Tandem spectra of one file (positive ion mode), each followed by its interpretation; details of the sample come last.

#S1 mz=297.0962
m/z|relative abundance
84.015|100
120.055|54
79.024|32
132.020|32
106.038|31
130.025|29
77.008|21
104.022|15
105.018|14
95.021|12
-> By mass alone: 120.055 C6H6N3+, 105.018 C3H5O4+. Eluted at 0.6 min.

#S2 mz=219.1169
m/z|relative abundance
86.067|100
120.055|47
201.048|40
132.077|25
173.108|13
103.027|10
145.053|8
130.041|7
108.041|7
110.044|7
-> No confident match or formula. Eluted at 0.6 min.

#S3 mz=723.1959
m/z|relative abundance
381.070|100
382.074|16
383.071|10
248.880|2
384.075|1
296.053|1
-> Candidate ion formulas, none certain: C36H35O16+ (score 0.33, explains 93%). Eluted at 0.3 min.

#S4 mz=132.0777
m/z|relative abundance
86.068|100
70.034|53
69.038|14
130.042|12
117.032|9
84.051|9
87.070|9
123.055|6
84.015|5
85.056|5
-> Best ion formula, uncertain: C4H10N3O2+. This scan alone may not settle the call. Much of the strong signal is not assigned to this ion. Eluted at 0.3 min.

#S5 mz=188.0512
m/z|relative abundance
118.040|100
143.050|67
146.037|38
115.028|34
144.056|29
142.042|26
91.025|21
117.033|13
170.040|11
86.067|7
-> Mass differences fit H2O to 170.040. Eluted at 0.7 min.

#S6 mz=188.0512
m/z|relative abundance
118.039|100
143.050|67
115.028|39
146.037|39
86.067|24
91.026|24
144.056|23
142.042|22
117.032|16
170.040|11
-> Mass differences fit H2O to 170.040. Eluted at 0.7 min.

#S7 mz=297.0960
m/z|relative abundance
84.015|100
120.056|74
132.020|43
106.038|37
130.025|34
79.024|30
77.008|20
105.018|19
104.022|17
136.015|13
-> By mass alone: 120.056 C6H6N3+, 105.018 C3H5O4+. Eluted at 0.5 min.

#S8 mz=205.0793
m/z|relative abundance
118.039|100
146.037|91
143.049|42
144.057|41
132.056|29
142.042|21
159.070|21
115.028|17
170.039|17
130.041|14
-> Unassigned. Eluted at 0.8 min.

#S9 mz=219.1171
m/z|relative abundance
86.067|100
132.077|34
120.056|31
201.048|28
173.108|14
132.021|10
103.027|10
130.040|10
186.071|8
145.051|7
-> Unassigned. Eluted at 0.6 min.

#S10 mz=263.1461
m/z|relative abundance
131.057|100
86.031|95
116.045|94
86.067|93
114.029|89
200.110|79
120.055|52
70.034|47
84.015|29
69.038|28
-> No annotation. Eluted at 0.4 min.

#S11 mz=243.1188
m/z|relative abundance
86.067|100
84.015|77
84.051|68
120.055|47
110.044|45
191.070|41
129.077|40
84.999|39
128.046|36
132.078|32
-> No confident match or formula. Eluted at 0.8 min.

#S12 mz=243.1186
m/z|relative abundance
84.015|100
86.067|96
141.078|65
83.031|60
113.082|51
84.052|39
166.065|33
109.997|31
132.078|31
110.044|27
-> By mass alone: 113.082 C4H9N4+. Eluted at 0.7 min.

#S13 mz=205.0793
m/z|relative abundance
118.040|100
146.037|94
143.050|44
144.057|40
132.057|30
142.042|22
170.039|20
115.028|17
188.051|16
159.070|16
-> Mass differences fit NH3 to 188.051. Eluted at 0.8 min.

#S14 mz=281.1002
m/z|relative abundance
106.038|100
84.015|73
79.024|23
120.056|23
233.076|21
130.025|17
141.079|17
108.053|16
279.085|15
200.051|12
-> By mass alone: 120.056 C6H6N3+. Eluted at 0.6 min.

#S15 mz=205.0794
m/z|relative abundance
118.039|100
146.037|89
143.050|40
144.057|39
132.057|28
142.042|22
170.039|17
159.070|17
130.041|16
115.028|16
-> No annotation. Eluted at 0.8 min.

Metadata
Source given for the study: Several mushrooms species
Instrument: impact HD
Material: mushroom fruiting body tissue
Setting: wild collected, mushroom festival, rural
Extract: methanol
Study: Mount Pisgah Mushrooms 2019 Samples
Accession: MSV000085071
